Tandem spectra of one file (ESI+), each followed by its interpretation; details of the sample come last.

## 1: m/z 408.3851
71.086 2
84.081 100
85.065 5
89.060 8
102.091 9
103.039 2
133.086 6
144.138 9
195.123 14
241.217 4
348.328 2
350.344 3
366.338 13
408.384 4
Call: Mass differences fit C3H6 to 366.338. Ranked ion formulas (unconfirmed): C26H50NO2+ 0.51. Assuming C26H50NO2+: assigned ions: 366.338 C23H44NO2+, 241.217 C15H29O2+, 144.138 C8H18NO+, 102.091 C5H12NO+, 85.065 C5H9O+, 84.081 C5H10N+. Eluted at 346 s. Energy setting: 35.

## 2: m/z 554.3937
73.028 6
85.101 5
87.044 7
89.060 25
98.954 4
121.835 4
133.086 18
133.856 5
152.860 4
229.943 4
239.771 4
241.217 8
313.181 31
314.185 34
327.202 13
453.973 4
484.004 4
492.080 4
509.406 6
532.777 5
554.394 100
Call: Best ion formula, uncertain: C30H58NaO5S+. What was isolated is the M+1 isotope of that ion. Confidence 0.69. Eluted at 344 s. Energy setting: 35.

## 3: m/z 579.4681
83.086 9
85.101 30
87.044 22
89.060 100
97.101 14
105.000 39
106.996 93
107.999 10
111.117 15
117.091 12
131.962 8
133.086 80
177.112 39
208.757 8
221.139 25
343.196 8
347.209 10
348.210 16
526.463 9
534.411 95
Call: Mass differences fit C2H7N to 534.411. Small ions: 117.091 C6H13O2+, 111.117 C8H15+, 97.101 C7H13+, 89.060 C4H9O2+, 87.044 C4H7O2+, 85.101 C6H13+, 83.086 C6H11+. The spectrum may be mixed. Eluted at 341 s. Energy setting: 35.

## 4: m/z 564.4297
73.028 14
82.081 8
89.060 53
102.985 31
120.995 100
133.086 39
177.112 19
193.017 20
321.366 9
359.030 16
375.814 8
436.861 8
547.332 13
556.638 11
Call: [M+NH4]+ of C30H58O6S; a weak lead is Propanoic acid, 3,3'-sulfonylbis-, didodecyl ester, CCCCCCCCCCCCOC(=O)CCS(=O)(=O)CCC(=O)OCCCCCCCCCCCC or something close to it. Likely class: Carboxylic acids and derivatives. Confidence 0.66. Eluted at 345 s. Energy setting: 35.
Ranked candidates for C30H58O6S [M+NH4]+: Propanoic acid, 3,3'-sulfonylbis-, didodecyl ester, CCCCCCCCCCCCOC(=O)CCS(=O)(=O)CCC(=O)OCCCCCCCCCCCC: 0.66; something else: 0.34
Assigned peaks: 73.028 C3H5O2+; 102.985 C3H3O2S+; 120.995 C3H5O3S+; 193.017 C6H9O5S+

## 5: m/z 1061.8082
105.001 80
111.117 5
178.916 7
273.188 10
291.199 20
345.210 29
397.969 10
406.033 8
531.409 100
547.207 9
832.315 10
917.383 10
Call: Best ion formula, uncertain: C60H117O10S2+. Confidence 0.58. Eluted at 341 s. Energy setting: 35.
Assigned peaks: 105.001 C3H5O2S+; 111.117 C8H15+; 273.188 C15H29O2S+; 291.199 C15H31O3S+; 345.210 C18H33O4S+

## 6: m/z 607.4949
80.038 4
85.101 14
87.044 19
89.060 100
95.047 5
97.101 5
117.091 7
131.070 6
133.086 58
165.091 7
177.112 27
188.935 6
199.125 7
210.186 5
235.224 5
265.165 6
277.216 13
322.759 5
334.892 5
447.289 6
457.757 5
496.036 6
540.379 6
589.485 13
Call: Best ion formula, uncertain: C37H67O6+. The spectrum may be mixed. Eluted at 350 s. Energy setting: 35.
Assigned peaks: 85.101 C6H13+; 87.044 C4H7O2+; 97.101 C7H13+; 117.091 C6H13O2+; 131.070 C6H11O3+; 165.091 C10H13O2+; 265.165 C12H25O6+; 277.216 C18H29O2+

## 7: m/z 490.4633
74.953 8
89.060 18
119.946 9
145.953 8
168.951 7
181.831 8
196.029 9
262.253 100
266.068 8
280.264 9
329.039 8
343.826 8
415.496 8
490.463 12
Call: Best ion formula, uncertain: C32H60NO2+. Confidence 0.56. Eluted at 348 s. Energy setting: 35.
Assigned peaks: 262.253 C18H32N+; 280.264 C18H34NO+; 490.463 C32H60NO2+ (precursor)

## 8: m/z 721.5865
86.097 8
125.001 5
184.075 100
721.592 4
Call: Likely formula C39H81N2O7P ([M+H]+, ion C39H82N2O7P+). This scan alone may not settle the call. Confidence 0.79. Eluted at 349 s. Energy setting: 35.
Assigned peaks: 86.097 C5H12N+; 125.001 C2H6O4P+; 184.075 C12H10NO+; 721.592 C39H82N2O7P+ (precursor)

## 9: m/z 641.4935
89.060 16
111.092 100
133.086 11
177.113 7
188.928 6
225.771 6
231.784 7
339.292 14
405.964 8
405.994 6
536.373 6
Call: Small ions: 111.092 C6H11N2+, 89.060 C4H9O2+. The spectrum may be mixed. Eluted at 342 s. Energy setting: 35.

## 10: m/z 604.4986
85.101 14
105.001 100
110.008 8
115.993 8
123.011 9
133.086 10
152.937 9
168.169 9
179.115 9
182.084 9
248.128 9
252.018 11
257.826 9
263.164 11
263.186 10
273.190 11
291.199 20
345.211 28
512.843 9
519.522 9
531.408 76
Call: Small ions: 85.101 C6H13+. Ranked ion formulas (unconfirmed): C34H70NO5S+ 0.25. Eluted at 343 s. Energy setting: 35.

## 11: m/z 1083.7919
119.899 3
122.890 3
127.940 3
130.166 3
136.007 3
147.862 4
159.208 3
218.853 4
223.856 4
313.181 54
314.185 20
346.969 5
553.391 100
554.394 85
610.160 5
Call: Composition C60H116NaO10S2+; not identified further. This ion alone may not settle the call. Much of the strong signal is not assigned to this ion. Eluted at 342 s. Energy setting: 35.

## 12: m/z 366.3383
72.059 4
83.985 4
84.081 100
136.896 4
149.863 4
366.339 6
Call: Small ions: 84.081 C5H10N+. Ranked ion formulas (unconfirmed): C23H44NO2+ 0.18. Eluted at 345 s. Energy setting: 35.

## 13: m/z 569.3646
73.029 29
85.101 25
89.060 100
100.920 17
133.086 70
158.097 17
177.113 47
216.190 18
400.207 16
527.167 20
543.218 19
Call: [M+K]+ of C30H58O5S; a weak lead is CCCCCCCCCCCCOC(=O)CCSCCC(=O)OCCCCCCC(O)CCCCC or something close to it. This ion alone may not settle the call. Confidence 0.65. The spectrum may be mixed. Eluted at 344 s. Energy setting: 35.
Assigned peaks: 73.029 C3H5O2+; 85.101 C6H13+

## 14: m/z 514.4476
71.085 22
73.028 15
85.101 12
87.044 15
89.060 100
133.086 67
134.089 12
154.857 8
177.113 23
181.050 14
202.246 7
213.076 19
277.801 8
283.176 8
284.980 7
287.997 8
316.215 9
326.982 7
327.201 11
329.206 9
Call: Small ions: 89.060 C4H9O2+, 87.044 C4H7O2+, 85.101 C6H13+, 73.028 C3H5O2+, 71.085 C5H11+. The spectrum may be mixed. Eluted at 350 s. Energy setting: 35.

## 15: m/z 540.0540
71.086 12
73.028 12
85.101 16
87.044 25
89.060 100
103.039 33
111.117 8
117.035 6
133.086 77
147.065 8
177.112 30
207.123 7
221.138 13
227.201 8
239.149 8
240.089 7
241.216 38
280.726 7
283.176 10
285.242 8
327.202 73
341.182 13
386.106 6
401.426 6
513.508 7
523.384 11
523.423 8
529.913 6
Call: Small ions: 147.065 C6H11O4+, 111.117 C8H15+, 103.039 C4H7O3+, 89.060 C4H9O2+, 87.044 C4H7O2+, 85.101 C6H13+, 73.028 C3H5O2+, 71.086 C5H11+. The spectrum may be mixed. Eluted at 349 s. Energy setting: 35.

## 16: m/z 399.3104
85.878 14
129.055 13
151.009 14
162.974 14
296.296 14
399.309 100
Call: Best ion formula, uncertain: C21H44NaO5+. This ion alone may not settle the call. Eluted at 351 s. Energy setting: 35.

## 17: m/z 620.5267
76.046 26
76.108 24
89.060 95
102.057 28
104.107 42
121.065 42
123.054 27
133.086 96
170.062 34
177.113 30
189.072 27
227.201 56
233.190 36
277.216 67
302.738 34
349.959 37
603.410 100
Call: Best ion formula, uncertain: C38H70NO5+. This ion alone may not settle the call. Confidence 0.63. Eluted at 350 s. Energy setting: 35.
Assigned peaks: 104.107 C5H14NO+; 121.065 C8H9O+; 227.201 C14H27O2+; 233.190 C16H25O+; 277.216 C18H29O2+

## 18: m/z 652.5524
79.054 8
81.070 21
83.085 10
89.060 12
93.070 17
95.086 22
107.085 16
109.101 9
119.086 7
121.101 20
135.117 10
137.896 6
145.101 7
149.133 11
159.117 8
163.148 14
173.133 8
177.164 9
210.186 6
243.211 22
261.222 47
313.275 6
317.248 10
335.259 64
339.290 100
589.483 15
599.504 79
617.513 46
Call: Best ion formula, uncertain: C39H74NO6+. Eluted at 346 s. Energy setting: 35.
Assigned peaks: 79.054 C6H7+; 81.070 C6H9+; 83.085 C6H11+; 93.070 C7H9+; 95.086 C7H11+; 107.085 C8H11+; 109.101 C8H13+; 119.086 C9H11+; 121.101 C9H13+; 135.117 C10H15+; 145.101 C11H13+; 149.133 C11H17+; 159.117 C12H15+; 163.148 C12H19+; 173.133 C13H17+; 177.164 C13H21+; 210.186 C13H24NO+; 243.211 C18H27+; 261.222 C18H29O+; 313.275 C19H37O3+; 317.248 C21H33O2+; 335.259 C21H35O3+; 339.290 C21H39O3+; 589.483 C37H65O5+ loss of C2H9NO; 599.504 C39H67O4+ loss of 2 H2O + NH3; 617.513 C39H69O5+ loss of H2O + NH3

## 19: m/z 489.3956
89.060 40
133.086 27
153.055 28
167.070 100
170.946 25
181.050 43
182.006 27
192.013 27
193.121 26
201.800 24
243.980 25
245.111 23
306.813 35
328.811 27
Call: Small ions: 153.055 C8H9O3+, 89.060 C4H9O2+. Eluted at 347 s. Energy setting: 35.

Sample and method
Species: Homo sapiens
MS platform: Obitrap ID-X Tribrid
Study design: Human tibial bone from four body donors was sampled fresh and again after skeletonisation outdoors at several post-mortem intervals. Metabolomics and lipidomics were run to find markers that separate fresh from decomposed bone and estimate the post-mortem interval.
Time: 2-10 days (fresh, pre-placement)
Method: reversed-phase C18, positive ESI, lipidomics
Material: tibial bone
Clinical group: deceased body donor
Decomposition stage: Fresh
Project: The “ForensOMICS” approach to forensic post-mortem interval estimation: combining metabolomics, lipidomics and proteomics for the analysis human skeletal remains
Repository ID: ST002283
